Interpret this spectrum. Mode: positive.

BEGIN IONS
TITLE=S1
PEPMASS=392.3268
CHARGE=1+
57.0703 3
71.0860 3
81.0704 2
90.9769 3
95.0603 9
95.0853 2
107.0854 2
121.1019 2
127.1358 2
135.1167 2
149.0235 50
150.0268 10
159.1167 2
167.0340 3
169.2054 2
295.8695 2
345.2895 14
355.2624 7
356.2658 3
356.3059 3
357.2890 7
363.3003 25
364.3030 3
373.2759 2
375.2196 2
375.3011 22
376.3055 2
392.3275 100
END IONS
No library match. No formula scored well. Neutral losses: NH3 to 375.3011, H2O + NH3 to 357.2890. Small ions: 95.0603 C5H7N2+, 71.0860 C5H11+, 57.0703 C4H9+. tR 263 s.
